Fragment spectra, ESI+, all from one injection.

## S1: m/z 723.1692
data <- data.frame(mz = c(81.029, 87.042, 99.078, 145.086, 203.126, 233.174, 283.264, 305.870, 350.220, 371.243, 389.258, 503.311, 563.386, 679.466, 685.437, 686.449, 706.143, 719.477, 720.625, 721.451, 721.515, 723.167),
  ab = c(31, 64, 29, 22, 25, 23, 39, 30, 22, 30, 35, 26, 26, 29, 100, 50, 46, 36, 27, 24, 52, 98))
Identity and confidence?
Precursor loses NH3 to 706.143. Small ions: 145.086 C7H13O3+. tR 10.7 min.

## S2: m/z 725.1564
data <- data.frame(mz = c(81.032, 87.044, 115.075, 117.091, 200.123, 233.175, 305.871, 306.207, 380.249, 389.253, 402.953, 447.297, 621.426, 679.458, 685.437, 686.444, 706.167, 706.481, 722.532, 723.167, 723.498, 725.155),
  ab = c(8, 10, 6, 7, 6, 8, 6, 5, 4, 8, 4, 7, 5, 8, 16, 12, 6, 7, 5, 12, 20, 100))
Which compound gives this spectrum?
Small ions: 117.091 C6H13O2+, 87.044 C4H7O2+. tR 10.7 min.

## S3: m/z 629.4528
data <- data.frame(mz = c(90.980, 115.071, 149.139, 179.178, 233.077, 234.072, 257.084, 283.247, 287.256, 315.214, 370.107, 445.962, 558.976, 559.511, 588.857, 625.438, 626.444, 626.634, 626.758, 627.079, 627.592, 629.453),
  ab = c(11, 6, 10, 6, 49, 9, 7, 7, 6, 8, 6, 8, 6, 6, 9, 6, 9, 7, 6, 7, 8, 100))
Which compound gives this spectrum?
Tentative composition C37H61N2O6+. This scan alone may not settle the call. tR 10.8 min.

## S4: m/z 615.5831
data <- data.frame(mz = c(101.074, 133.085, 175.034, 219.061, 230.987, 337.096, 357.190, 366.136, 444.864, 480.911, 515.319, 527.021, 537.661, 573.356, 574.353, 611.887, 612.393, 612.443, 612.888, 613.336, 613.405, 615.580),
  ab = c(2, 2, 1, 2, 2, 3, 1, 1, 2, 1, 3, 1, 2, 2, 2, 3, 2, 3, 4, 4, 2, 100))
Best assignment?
Tentative composition C38H76N2NaO2+. Another ion of the same compound would help confirm this. tR 10.8 min.

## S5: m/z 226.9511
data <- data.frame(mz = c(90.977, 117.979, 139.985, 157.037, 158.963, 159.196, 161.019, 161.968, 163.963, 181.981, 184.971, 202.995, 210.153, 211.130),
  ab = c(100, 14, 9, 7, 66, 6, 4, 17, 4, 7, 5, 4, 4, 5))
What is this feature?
Reads as inorganic or metal-containing ion. tR 10.8 min.

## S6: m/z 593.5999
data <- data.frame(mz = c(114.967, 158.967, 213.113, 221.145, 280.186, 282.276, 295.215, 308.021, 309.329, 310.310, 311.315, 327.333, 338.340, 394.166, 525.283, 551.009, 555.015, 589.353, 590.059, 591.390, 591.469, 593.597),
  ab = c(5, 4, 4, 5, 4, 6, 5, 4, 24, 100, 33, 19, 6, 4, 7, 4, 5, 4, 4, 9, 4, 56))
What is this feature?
[M+H]+ of C38H76N2O2; a weak lead is CCCCCCCCCCCCCCCCCC(=O)NCCNC(=O)CCCCCCCCCCCCCCCCC or something close to it. This scan alone may not settle the call. tR 10.9 min.
Possible structures for C38H76N2O2 [M+H]+ (probability): 62% CCCCCCCCCCCCCCCCCC(=O)NCCNC(=O)CCCCCCCCCCCCCCCCC; 7% CC(C)CCCCCCCCCCCCCCC(=O)NCCNC(=O)CCCCCCCCCCCCCCC(C)C; 31% none of these
Peak assignments: 310.310 C20H40NO+; 338.340 C22H44NO+; 593.597 C38H77N2O2+ precursor

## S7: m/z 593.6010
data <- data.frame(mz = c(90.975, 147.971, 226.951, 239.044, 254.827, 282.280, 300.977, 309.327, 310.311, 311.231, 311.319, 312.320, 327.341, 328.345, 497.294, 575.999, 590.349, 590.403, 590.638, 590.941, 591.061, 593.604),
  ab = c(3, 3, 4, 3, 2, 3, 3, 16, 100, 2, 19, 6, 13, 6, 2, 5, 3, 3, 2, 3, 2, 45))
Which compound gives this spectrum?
[M+H]+ of C38H76N2O2; a weak lead is CCCCCCCCCCCCCCCCCC(=O)NCCNC(=O)CCCCCCCCCCCCCCCCC or something close to it. This scan alone may not settle the call. tR 10.9 min.
Possible structures for C38H76N2O2 [M+H]+ (probability): 61% CCCCCCCCCCCCCCCCCC(=O)NCCNC(=O)CCCCCCCCCCCCCCCCC; 7% CC(C)CCCCCCCCCCCCCCC(=O)NCCNC(=O)CCCCCCCCCCCCCCC(C)C; 32% none of these
Peak assignments: 309.327 C20H41N2+; 310.311 C20H40NO+; 593.604 C38H77N2O2+ precursor

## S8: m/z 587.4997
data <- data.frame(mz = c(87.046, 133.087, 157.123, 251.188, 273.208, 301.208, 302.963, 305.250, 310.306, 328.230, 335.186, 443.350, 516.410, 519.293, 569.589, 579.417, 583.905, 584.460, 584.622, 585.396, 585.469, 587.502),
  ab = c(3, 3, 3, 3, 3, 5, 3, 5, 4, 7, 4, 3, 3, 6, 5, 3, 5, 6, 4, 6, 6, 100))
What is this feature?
Ion formula C36H68NaO4+; adduct and structure open. Another ion of the same compound would help confirm this. tR 10.9 min.

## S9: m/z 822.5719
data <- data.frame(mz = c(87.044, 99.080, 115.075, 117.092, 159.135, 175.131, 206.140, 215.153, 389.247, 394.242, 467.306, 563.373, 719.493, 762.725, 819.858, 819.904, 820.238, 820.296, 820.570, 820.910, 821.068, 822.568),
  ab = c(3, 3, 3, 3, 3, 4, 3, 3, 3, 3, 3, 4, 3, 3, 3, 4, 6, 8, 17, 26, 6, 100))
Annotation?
Small ions: 99.080 C6H11O+, 87.044 C4H7O2+. tR 10.9 min.

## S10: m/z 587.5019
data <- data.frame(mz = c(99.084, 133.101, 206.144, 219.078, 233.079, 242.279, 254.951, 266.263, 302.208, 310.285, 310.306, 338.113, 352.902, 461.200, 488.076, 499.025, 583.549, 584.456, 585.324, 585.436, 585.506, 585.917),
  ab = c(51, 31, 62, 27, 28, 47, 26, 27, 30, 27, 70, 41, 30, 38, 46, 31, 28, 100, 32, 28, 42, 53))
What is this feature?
Ion formula C36H68NaO4+; adduct and structure open. Another ion of the same compound would help confirm this. tR 10.9 min.

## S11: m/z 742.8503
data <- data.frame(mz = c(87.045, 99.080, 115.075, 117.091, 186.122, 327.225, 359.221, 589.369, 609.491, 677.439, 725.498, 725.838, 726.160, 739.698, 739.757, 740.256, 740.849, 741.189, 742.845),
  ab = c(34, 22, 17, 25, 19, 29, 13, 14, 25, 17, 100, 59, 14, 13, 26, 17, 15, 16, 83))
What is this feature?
Small ions: 117.091 C6H13O2+, 115.075 C6H11O2+. tR 11.0 min.

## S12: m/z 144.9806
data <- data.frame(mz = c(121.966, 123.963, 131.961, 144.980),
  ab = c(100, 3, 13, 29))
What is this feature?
Reads as inorganic or metal-containing ion. tR 11.0 min.

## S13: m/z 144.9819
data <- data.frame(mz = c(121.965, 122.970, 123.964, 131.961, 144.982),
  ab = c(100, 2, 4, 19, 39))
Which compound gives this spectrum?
Reads as inorganic or metal-containing ion. tR 11.0 min.

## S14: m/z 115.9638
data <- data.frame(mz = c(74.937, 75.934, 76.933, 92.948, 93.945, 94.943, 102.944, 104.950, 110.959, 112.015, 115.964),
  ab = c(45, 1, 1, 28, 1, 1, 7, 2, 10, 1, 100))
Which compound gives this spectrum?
Reads as inorganic or metal-containing ion. tR 11.1 min.

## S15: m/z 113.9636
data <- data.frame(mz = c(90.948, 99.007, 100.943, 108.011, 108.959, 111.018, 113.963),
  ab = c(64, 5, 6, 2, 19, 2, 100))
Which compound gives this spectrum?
Reads as inorganic or metal-containing ion. tR 11.1 min.

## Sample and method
Organism: Homo sapiens
MS platform: maXis
Study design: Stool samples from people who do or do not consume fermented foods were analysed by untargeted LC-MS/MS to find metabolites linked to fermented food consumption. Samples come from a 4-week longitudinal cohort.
Material: feces
Study: Danone fermentation study
